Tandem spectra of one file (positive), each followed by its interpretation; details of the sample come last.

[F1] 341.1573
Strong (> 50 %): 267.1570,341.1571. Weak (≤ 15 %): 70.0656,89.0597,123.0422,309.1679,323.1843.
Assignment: Neutral losses: C2H2O3 to 267.1570. Peaks explained: 267.1570 C13H24NaO4+, 89.0597 C4H9O2+. Tentative composition C15H26NaO7+. Eluted at 176 s.

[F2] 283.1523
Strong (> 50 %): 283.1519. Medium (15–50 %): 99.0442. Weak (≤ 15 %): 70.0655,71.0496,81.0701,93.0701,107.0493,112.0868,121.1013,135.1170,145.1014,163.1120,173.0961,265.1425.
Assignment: Neutral losses: H2O to 265.1425. Low-mass fragments fit 163.1120 C11H15O+, 145.1014 C11H13+, 121.1013 C9H13+, 112.0868 C5H10N3+, 107.0493 C7H7O+, 99.0442 C5H7O2+, 71.0496 C4H7O+, 70.0655 C4H8N+. Possible markers: 70.0655 (proline immonium). Eluted at 174 s.

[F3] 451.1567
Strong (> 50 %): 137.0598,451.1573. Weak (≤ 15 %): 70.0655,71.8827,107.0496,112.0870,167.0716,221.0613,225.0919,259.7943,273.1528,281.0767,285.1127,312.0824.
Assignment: Low-mass fragments fit 137.0598 C8H9O2+, 112.0870 C5H10N3+, 107.0496 C7H7O+, 70.0655 C4H8N+. Eluted at 174 s.

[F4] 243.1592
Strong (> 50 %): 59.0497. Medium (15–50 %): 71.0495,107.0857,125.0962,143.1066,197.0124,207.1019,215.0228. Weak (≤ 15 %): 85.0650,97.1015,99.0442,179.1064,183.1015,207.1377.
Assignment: Neutral losses: C6H10O4 to 97.1015. Tentative composition C13H23O4+. Eluted at 160 s.

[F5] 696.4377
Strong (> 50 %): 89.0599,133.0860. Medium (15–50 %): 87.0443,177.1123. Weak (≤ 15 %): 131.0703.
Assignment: Assigned ions: 177.1123 C8H17O4+, 133.0860 C6H13O3+, 131.0703 C6H11O3+, 89.0599 C4H9O2+, 87.0443 C4H7O2+. [M+NH4]+ of C30H62O16, probably HO-PEG15-OH, OCCOCCOCCOCCOCCOCCOCCOCCOCCOCCOCCOCCOCCOCCOCCO. Class: Organooxygen compounds. Eluted at 174 s.
Structure candidates for C30H62O16 [M+NH4]+, most likely first: HO-PEG15-OH, OCCOCCOCCOCCOCCOCCOCCOCCOCCOCCOCCOCCOCCOCCOCCO (89%) | something else (11%)

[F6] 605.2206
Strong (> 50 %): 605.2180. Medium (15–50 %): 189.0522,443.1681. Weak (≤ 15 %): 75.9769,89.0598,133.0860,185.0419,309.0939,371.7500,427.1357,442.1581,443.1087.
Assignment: Neutral losses: C6H10O5 to 443.1681. Fragments: 443.1681 C22H28NaO8+, 189.0522 C9H10NaO3+, 185.0419 C6H10NaO5+. Tentatively Tortoside B (Manglieside E), COc1cc(C2OCC(Cc3cc(OC)c(OC4OC(CO)C(O)C(O)C4O)c(OC)c3)C2CO)cc(OC)c1O or a related isomer (C28H38O13, [M+Na]+). Eluted at 165 s.
Structure candidates for C28H38O13 [M+Na]+, most likely first: Tortoside B (Manglieside E), COc1cc(C2OCC(Cc3cc(OC)c(OC4OC(CO)C(O)C(O)C4O)c(OC)c3)C2CO)cc(OC)c1O (19%) | 5,5'-Dimethoxylariciresinol 4-O-glucoside, COc1cc(CC2COC(c3cc(OC)c(OC4OC(CO)C(O)C(O)C4O)c(OC)c3)C2CO)cc(OC)c1O (15%) | COc1cc(C2CC(CO)C(Cc3cc(OC)c(OC4OC(CO)C(O)C(O)C4O)c(OC)c3)O2)cc(OC)c1O (7%) | something else (59%)

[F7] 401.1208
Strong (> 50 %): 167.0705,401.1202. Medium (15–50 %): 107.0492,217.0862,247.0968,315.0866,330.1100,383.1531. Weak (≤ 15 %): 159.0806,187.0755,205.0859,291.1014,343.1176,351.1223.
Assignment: Reads as metal adduct ion. Eluted at 177 s.

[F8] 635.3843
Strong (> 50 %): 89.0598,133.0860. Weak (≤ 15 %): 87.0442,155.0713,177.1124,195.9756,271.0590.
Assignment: Assigned ions: 133.0860 C6H13O3+, 89.0598 C4H9O2+. [M+H]+ of C28H58O15, probably HO-PEG14-OH, OCCOCCOCCOCCOCCOCCOCCOCCOCCOCCOCCOCCOCCOCCO. Class: Organooxygen compounds. Eluted at 172 s.
Structure candidates for C28H58O15 [M+H]+, most likely first: HO-PEG14-OH, OCCOCCOCCOCCOCCOCCOCCOCCOCCOCCOCCOCCOCCOCCO (82%) | something else (18%)

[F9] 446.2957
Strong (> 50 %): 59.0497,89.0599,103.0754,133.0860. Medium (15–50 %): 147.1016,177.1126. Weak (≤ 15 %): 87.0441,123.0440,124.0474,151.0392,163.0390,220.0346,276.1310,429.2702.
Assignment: Neutral losses: NH3 to 429.2702. Fragments: 177.1126 C8H17O4+, 147.1016 C7H15O3+, 133.0860 C6H13O3+, 103.0754 C5H11O2+, 89.0599 C4H9O2+, 59.0497 C3H7O+. [M+NH4]+ of C19H40O10, probably nonaethylene glycol monomethyl ether, COCCOCCOCCOCCOCCOCCOCCOCCOCCO. Class: Organooxygen compounds. Eluted at 163 s.
Structure candidates for C19H40O10 [M+NH4]+, most likely first: nonaethylene glycol monomethyl ether, COCCOCCOCCOCCOCCOCCOCCOCCOCCO (74%) | something else (26%)

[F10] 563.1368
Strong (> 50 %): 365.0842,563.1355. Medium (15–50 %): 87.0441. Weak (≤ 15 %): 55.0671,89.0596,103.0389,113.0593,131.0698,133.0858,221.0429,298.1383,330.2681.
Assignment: Fragment formulas: 365.0842 C15H18NaO9+, 221.0429 C9H10NaO5+, 133.0858 C6H13O3+, 113.0593 C6H9O2+, 89.0596 C4H9O2+, 87.0441 C4H7O2+. Tentatively COc1cc(C(=O)OCC2OC(Oc3c(OC)cc(C(=O)O)cc3OC)C(O)C(O)C2O)cc(OC)c1O or a related isomer (C24H28O14, [M+Na]+). Class: Tannins. Eluted at 158 s.
Structure candidates for C24H28O14 [M+Na]+, most likely first: COc1cc(C(=O)OCC2OC(Oc3c(OC)cc(C(=O)O)cc3OC)C(O)C(O)C2O)cc(OC)c1O (58%) | COc1cc(C(=O)OCC2OC(OC(=O)c3cc(OC)c(O)c(OC)c3)C(O)C(O)C2O)cc(OC)c1O (12%) | something else (30%)

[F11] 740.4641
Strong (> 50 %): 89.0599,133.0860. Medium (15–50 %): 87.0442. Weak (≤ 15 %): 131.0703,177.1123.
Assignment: Fragment formulas: 177.1123 C8H17O4+, 133.0860 C6H13O3+, 89.0599 C4H9O2+, 87.0442 C4H7O2+. [M+NH4]+ of C32H66O17, probably HO-PEG16-OH, OCCOCCOCCOCCOCCOCCOCCOCCOCCOCCOCCOCCOCCOCCOCCOCCO. Eluted at 177 s.
Structure candidates for C32H66O17 [M+NH4]+, most likely first: HO-PEG16-OH, OCCOCCOCCOCCOCCOCCOCCOCCOCCOCCOCCOCCOCCOCCOCCOCCO (84%) | something else (16%)

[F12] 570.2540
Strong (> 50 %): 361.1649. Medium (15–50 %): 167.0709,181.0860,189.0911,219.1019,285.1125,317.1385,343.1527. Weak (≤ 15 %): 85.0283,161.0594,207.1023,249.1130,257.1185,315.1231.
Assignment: Tentatively COc1cc(C2Oc3c(OC)cc(CCCO)cc3C2COC2OC(CO)C(O)C(O)C2O)cc(OC)c1O or a related isomer (C27H36O12, [M+NH4]+). Eluted at 166 s.

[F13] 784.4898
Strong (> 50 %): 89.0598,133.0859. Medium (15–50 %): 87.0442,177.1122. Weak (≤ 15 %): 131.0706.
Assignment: Fragment formulas: 133.0859 C6H13O3+, 89.0598 C4H9O2+, 87.0442 C4H7O2+. [M+NH4]+ of C34H70O18, probably HO-PEG17-OH, OCCOCCOCCOCCOCCOCCOCCOCCOCCOCCOCCOCCOCCOCCOCCOCCOCCO. Class: Organooxygen compounds. Eluted at 181 s.
Structure candidates for C34H70O18 [M+NH4]+, most likely first: HO-PEG17-OH, OCCOCCOCCOCCOCCOCCOCCOCCOCCOCCOCCOCCOCCOCCOCCOCCOCCO (87%) | something else (13%)

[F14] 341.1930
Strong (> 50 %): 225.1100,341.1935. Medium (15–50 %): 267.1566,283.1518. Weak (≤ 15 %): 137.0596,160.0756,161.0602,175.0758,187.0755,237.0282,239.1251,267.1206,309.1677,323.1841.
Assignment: Assigned ions: 283.1518 C13H24NaO5+, 267.1566 C13H24NaO4+, 267.1206 C12H20NaO5+, 225.1100 C10H18NaO4+, 175.0758 C11H11O2+, 137.0596 C8H9O2+. C16H30NaO6+; most likely C16H30O6 as [M+Na]+. No structure assigned. Eluted at 163 s.

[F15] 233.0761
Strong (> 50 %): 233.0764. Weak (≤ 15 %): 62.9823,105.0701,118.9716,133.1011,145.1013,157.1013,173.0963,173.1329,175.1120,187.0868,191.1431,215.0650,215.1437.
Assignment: Neutral losses: H2O to 215.0650. Low-mass fragments fit 157.1013 C12H13+, 145.1013 C11H13+, 133.1011 C10H13+, 105.0701 C8H9+. Eluted at 177 s.

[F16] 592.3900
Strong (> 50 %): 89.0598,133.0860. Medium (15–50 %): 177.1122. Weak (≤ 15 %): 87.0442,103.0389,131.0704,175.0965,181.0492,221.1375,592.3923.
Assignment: Peaks explained: 177.1122 C8H17O4+, 133.0860 C6H13O3+, 89.0598 C4H9O2+. C26H58NO13+; most likely C26H54O13 as [M+NH4]+. No structure assigned. Class: Organooxygen compounds. Eluted at 164 s.
Structure candidates for C26H54O13 [M+NH4]+, most likely first: CCOCCOCCOCCOCCOCCOCCOCCOCCOCCOCCOCCOCCO (43%) | OCCOCCOCCOCCOCCOCCCCOCCOCCOCCOCCOCCOCCO (5%) | something else (52%)

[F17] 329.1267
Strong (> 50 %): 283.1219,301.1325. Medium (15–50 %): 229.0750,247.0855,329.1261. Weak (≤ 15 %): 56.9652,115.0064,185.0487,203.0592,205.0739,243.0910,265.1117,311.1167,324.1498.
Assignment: Reads as metal adduct ion. Eluted at 168 s.

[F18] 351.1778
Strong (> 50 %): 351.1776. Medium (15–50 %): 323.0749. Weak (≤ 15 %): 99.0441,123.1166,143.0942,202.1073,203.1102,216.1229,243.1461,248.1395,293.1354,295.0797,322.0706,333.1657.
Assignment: Tentative composition C17H28NaO6+. This scan alone may not settle the call. Eluted at 162 s.

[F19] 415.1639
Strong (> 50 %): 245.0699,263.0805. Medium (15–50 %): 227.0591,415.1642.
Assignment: Not annotated. Eluted at 176 s.

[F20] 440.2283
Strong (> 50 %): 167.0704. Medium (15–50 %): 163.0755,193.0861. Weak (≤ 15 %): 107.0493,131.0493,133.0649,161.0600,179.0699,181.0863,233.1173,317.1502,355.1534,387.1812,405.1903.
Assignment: Peaks explained: 193.0861 C11H13O3+, 167.0704 C9H11O3+. [M+NH4]+ of C22H30O8; best candidate, uncertain: 5,5'-Dimethoxysecoisolariciresinol, COc1cc(CC(CO)C(CO)Cc2cc(OC)c(O)c(OC)c2)cc(OC)c1O. Class: Dibenzylbutane lignans. Eluted at 178 s.
Structure candidates for C22H30O8 [M+NH4]+, most likely first: 5,5'-Dimethoxysecoisolariciresinol, COc1cc(CC(CO)C(CO)Cc2cc(OC)c(O)c(OC)c2)cc(OC)c1O (54%) | something else (46%)

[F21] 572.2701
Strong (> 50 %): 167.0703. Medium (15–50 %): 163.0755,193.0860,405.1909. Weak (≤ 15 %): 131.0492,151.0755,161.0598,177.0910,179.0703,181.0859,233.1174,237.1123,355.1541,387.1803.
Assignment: Assigned ions: 405.1909 C22H29O7+, 193.0860 C11H13O3+, 181.0859 C10H13O3+, 167.0703 C9H11O3+, 163.0755 C10H11O2+, 161.0598 C10H9O2+. Tentatively Ssioriside, COc1cc(CC(CO)C(COC2OCC(O)C(O)C2O)Cc2cc(OC)c(O)c(OC)c2)cc(OC)c1O or a related isomer (C27H38O12, [M+NH4]+). Class: Lignan glycosides. Eluted at 172 s.
Structure candidates for C27H38O12 [M+NH4]+, most likely first: Ssioriside, COc1cc(CC(CO)C(COC2OCC(O)C(O)C2O)Cc2cc(OC)c(O)c(OC)c2)cc(OC)c1O (69%) | something else (31%)

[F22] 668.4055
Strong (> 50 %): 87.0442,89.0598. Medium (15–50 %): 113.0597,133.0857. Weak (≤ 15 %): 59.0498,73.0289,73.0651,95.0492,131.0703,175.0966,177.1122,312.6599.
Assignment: Low-mass fragments fit 133.0857 C6H13O3+, 131.0703 C6H11O3+, 113.0597 C6H9O2+, 95.0492 C6H7O+, 89.0598 C4H9O2+, 87.0442 C4H7O2+, 73.0651 C4H9O+, 73.0289 C3H5O2+. Possible markers: 133.0857 (polyethylene glycol unit), 89.0598 (polyethylene glycol unit). Eluted at 167 s.

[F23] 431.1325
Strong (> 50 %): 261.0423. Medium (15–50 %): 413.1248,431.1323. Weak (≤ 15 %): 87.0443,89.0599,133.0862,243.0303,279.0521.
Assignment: Low-mass fragments fit 89.0599 C4H9O2+, 87.0443 C4H7O2+. Eluted at 176 s.

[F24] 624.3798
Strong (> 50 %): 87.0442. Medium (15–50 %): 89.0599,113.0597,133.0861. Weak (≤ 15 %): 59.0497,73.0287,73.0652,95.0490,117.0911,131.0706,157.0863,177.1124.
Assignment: Low-mass fragments fit 157.0863 C8H13O3+, 133.0861 C6H13O3+, 131.0706 C6H11O3+, 113.0597 C6H9O2+, 89.0599 C4H9O2+, 87.0442 C4H7O2+, 73.0287 C3H5O2+. Possible markers: 133.0861 (polyethylene glycol unit), 89.0599 (polyethylene glycol unit). Eluted at 162 s.

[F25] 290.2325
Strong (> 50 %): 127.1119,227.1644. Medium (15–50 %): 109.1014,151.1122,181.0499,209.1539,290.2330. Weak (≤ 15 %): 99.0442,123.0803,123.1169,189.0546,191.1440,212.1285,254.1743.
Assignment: Assigned ions: 227.1644 C13H23O3+, 209.1539 C13H21O2+, 127.1119 C8H15O+. C15H32NO4+; most likely C15H28O4 as [M+NH4]+. No structure assigned. Eluted at 164 s.

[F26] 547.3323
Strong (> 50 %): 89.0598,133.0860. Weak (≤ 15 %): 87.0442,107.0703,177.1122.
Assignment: Fragments: 177.1122 C8H17O4+, 133.0860 C6H13O3+, 89.0598 C4H9O2+, 87.0442 C4H7O2+. [M+H]+ of C24H50O13; best candidate, uncertain: dodecaethylene glycol, OCCOCCOCCOCCOCCOCCOCCOCCOCCOCCOCCOCCO. Class: Organooxygen compounds. Eluted at 164 s.
Structure candidates for C24H50O13 [M+H]+, most likely first: dodecaethylene glycol, OCCOCCOCCOCCOCCOCCOCCOCCOCCOCCOCCOCCO (60%) | something else (40%)

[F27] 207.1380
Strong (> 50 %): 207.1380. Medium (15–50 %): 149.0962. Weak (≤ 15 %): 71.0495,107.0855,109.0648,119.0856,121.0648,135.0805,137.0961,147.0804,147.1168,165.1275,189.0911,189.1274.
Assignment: Neutral losses: H2O to 189.1274, C2H2O to 165.1275, C2H4O2 to 147.1168. Peaks explained: 189.1274 C13H17O+, 149.0962 C10H13O+. C13H19O2+; most likely C13H18O2 as [M+H]+. No structure assigned. Eluted at 171 s.
Structure candidates for C13H18O2 [M+H]+, most likely first: 4-Oxo-b-ionone, CC(=O)C=CC1=C(C)C(=O)CCC1(C)C (7%) | CC1=CCC2(O1)C(C)=CC(=O)CC2(C)C (6%) | 3,5,5-trimethyl-4-[(E)-3-oxobut-1-enyl]cyclohex-3-en-1-one, CC(=O)C=CC1=C(C)CC(=O)CC1(C)C (5%) | something else (82%)

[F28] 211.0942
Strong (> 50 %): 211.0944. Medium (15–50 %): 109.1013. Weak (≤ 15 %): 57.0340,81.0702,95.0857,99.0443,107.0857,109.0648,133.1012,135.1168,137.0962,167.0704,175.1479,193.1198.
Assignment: C9H16NaO4+; most likely C9H16O4 as [M+Na]+. No structure assigned. This scan alone may not settle the call. Eluted at 176 s.
Structure candidates for C9H16O4 [M+Na]+, most likely first: Azelaic acid, O=C(O)CCCCCCCC(=O)O (9%) | 4,6-dihydroxy-3,5,7-trimethyloxepan-2-one, CC1OC(=O)C(C)C(O)C(C)C1O (3%) | something else (88%)

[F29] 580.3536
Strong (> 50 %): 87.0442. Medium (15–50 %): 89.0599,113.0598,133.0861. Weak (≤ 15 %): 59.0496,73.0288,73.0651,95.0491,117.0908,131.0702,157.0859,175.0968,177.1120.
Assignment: Main product ions: 89.0599 C4H9O2+, 87.0442 C4H7O2+. Tentative composition C24H54NO14+. Class: Organooxygen compounds. Eluted at 158 s.
Structure candidates for C24H50O14 [M+NH4]+, most likely first: OCCOCCOCCOCCOCCOCCOCCOCCOCCOCCOCCOCCOO (20%) | OCCOCCOCCOCCOCCOCCOOCCOCCOCCOCCOCCOCCO (4%) | something else (76%)

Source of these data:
Species: Homo sapiens
Acquired on: Q Exactive
Study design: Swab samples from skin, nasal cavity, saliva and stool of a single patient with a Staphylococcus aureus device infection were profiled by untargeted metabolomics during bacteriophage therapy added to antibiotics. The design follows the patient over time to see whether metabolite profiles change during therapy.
Sample metadata: material: feces swab; time: day 20; method: C18 reverse phase, positive ESI, Q Exactive; extract: ethanol-water (9:1); clinical group: Staphylococcus aureus device infection; treatment: bacteriophage therapy with antibiotics
Project: Bacteriophage
